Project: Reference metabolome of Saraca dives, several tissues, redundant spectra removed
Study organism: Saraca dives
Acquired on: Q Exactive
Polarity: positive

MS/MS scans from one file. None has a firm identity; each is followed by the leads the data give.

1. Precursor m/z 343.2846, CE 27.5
55.0551 ... 20 (C4H7+)
67.0551 ... 14 (C5H7+)
69.0708 ... 11 (C5H9+)
79.0551 ... 13 (C6H7+)
81.0341 ... 5 (C5H5O+)
81.0706 ... 42 (C6H9+)
83.0862 ... 13 (C6H11+)
85.0289 ... 6 (C4H5O2+)
85.0655 ... 6 (C5H9O+)
91.0548 ... 11 (C7H7+)
93.0705 ... 16 (C7H9+)
95.0861 ... 25 (C7H11+)
99.0811 ... 6 (C6H11O+)
100.1126 ... 100
105.0705 ... 10 (C8H9+)
107.0860 ... 11 (C8H11+)
109.1017 ... 15 (C8H13+)
116.0171 ... 7
119.0860 ... 10 (C9H11+)
121.1015 ... 10 (C9H13+)
123.0443 ... 7 (C7H7O2+)
123.1169 ... 5 (C9H15+)
135.1169 ... 6 (C10H15+)
139.0391 ... 18
142.0326 ... 12
147.1171 ... 5 (C11H15+)
149.1325 ... 5 (C11H17+)
162.0221 ... 11
163.0388 ... 6
170.0276 ... 7
175.0754 ... 11
181.0497 ... 33
193.0862 ... 6
207.0659 ... 6
209.1652 ... 13
229.0607 ... 5
-> C20H39O4+; most likely C20H38O4 as [M+H]+. No structure assigned. (p = 0.85)

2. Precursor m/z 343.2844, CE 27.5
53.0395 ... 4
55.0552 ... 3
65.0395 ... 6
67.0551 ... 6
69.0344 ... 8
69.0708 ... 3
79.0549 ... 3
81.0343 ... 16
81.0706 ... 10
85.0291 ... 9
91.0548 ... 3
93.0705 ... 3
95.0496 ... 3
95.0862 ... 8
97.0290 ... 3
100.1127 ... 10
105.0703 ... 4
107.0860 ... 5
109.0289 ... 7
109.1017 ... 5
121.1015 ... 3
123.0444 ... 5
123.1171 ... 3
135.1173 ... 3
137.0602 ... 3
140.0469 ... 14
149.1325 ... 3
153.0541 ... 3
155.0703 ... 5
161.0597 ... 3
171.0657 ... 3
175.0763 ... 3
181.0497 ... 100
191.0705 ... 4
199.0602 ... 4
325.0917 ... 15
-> Ion formula probably C20H39O4+.

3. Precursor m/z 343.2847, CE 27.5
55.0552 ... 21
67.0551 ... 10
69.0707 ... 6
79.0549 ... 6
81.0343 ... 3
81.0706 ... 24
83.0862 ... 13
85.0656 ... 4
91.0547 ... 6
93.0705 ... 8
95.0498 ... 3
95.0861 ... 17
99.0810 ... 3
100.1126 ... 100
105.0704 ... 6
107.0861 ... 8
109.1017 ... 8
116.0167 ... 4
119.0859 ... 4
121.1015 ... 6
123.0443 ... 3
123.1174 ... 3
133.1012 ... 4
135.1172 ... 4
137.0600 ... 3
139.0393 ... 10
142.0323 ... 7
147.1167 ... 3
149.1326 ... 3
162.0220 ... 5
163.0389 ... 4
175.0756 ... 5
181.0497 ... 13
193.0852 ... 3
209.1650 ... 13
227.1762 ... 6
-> C20H39O4+; most likely C20H38O4 as [M+H]+. No structure assigned.

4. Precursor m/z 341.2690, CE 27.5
55.0552 ... 23 (C4H7+)
67.0551 ... 41 (C5H7+)
69.0343 ... 10 (C4H5O+)
69.0707 ... 40 (C5H9+)
79.0549 ... 31 (C6H7+)
81.0706 ... 100 (C6H9+)
83.0862 ... 11 (C6H11+)
85.0654 ... 19 (C5H9O+)
91.0547 ... 29 (C7H7+)
93.0705 ... 67 (C7H9+)
95.0497 ... 15 (C6H7O+)
95.0861 ... 58 (C7H11+)
97.0653 ... 10 (C6H9O+)
99.0811 ... 11 (C6H11O+)
105.0705 ... 29 (C8H9+)
107.0860 ... 26 (C8H11+)
109.0655 ... 9 (C7H9O+)
109.1017 ... 34 (C8H13+)
111.0809 ... 10 (C7H11O+)
117.0701 ... 9 (C9H9+)
119.0859 ... 24 (C9H11+)
121.1014 ... 37 (C9H13+)
123.1172 ... 29 (C9H15+)
131.0855 ... 14 (C10H11+)
133.1012 ... 19 (C10H13+)
135.1171 ... 13 (C10H15+)
137.0599 ... 10 (C8H9O2+)
139.0388 ... 16 (C7H7O3+)
139.1120 ... 11 (C9H15O+)
147.1169 ... 13 (C11H15+)
159.1171 ... 14 (C12H15+)
161.0599 ... 10
161.1328 ... 10 (C12H17+)
287.2369 ... 9 (C20H31O+ (loss of 3 H2O))
297.1885 ... 22
323.2576 ... 9 (C20H35O3+ (loss of H2O))
-> C20H37O4+; most likely C20H36O4 as [M+H]+. No structure assigned. (p = 0.77)

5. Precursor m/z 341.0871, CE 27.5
69.0344 ... 4
81.0343 ... 5 (C5H5O+)
161.0709 ... 2
179.0341 ... 100 (C9H7O4+)
207.0767 ... 24
323.1240 ... 8
-> Tentatively Esculin, O=c1ccc2cc(OC3OC(CO)C(O)C(O)C3O)c(O)cc2o1 or a related isomer (C15H16O9, [M+H]+). (p = 0.50)

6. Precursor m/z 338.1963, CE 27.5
69.0343 ... 3
79.0549 ... 3
80.0501 ... 2
81.0342 ... 3
81.0706 ... 3
93.0705 ... 5 (C7H9+)
96.0450 ... 5 (C5H6NO+)
97.0290 ... 14 (C5H5O2+)
107.0859 ... 3
108.0812 ... 24 (C7H10N+)
110.0966 ... 2
117.0336 ... 2
119.0858 ... 2
122.0967 ... 10 (C8H12N+)
135.1170 ... 4 (C10H15+)
136.1124 ... 3
143.0340 ... 2
145.0285 ... 5 (C9H5O2+)
150.1279 ... 25 (C10H16N+)
151.1358 ... 7
152.1435 ... 13 (C10H18N+)
177.0549 ... 7 (C10H9O3+)
180.1026 ... 4 (C10H14NO2+)
222.0761 ... 3
248.1649 ... 2
294.1701 ... 100 (C16H24NO4+ (loss of C2H4O))
295.1731 ... 2
296.1851 ... 3
338.1963 ... 63 (C18H28NO5+ (precursor))
-> C18H28NO5+; most likely C18H27NO5 as [M+H]+. No structure assigned. (p = 0.73)

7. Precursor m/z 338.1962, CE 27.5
67.0545 ... 2
69.0338 ... 2
69.0702 ... 3
69.9483 ... 3
79.0551 ... 4
81.0706 ... 4 (C6H9+)
93.0705 ... 7 (C7H9+)
95.0855 ... 3
96.0450 ... 5 (C5H6NO+)
97.0290 ... 14 (C5H5O2+)
105.0697 ... 2
107.0862 ... 4
108.0813 ... 26 (C7H10N+)
110.0964 ... 3
114.0549 ... 2
119.0853 ... 2
121.1011 ... 2
122.0968 ... 10 (C8H12N+)
123.1041 ... 2
135.1170 ... 5 (C10H15+)
136.1122 ... 3
150.1278 ... 23 (C10H16N+)
151.1358 ... 8
152.1435 ... 14 (C10H18N+)
180.1025 ... 4 (C10H14NO2+)
248.1645 ... 2
294.1702 ... 100 (C16H24NO4+ (loss of C2H4O))
296.1862 ... 4
338.1965 ... 68 (C18H28NO5+ (precursor))
-> C18H28NO5+; most likely C18H27NO5 as [M+H]+. No structure assigned. (p = 0.73)

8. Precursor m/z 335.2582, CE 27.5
53.0394 ... 4 (C4H5+)
55.0551 ... 11 (C4H7+)
57.0344 ... 18 (C3H5O+)
57.0706 ... 4 (C4H9+)
67.0551 ... 68 (C5H7+)
69.0707 ... 13 (C5H9+)
79.0550 ... 37 (C6H7+)
81.0706 ... 71 (C6H9+)
83.0863 ... 9 (C6H11+)
91.0549 ... 15 (C7H7+)
93.0705 ... 40 (C7H9+)
95.0861 ... 54 (C7H11+)
97.0654 ... 3
97.1017 ... 4 (C7H13+)
105.0703 ... 15 (C8H9+)
107.0860 ... 25 (C8H11+)
109.1017 ... 24 (C8H13+)
117.0701 ... 4 (C9H9+)
119.0859 ... 11 (C9H11+)
121.1014 ... 21 (C9H13+)
123.1171 ... 9 (C9H15+)
131.0856 ... 9 (C10H11+)
133.1014 ... 10 (C10H13+)
135.1170 ... 16 (C10H15+)
137.1326 ... 3 (C10H17+)
145.1011 ... 6 (C11H13+)
147.1168 ... 6 (C11H15+)
149.1326 ... 10 (C11H17+)
159.1173 ... 4 (C12H15+)
161.1329 ... 6 (C12H17+)
163.1483 ... 4 (C12H19+)
173.1328 ... 5 (C13H17+)
187.1481 ... 3
243.2113 ... 7 (C18H27+ (loss of C3H8O3))
261.2215 ... 12 (C18H29O+ (loss of C3H6O2))
335.2583 ... 100 (C21H35O3+ (precursor))
-> Tentatively the lipid MG 18:3 (C21H36O4, [M+H-H2O]+). (p = 0.60)
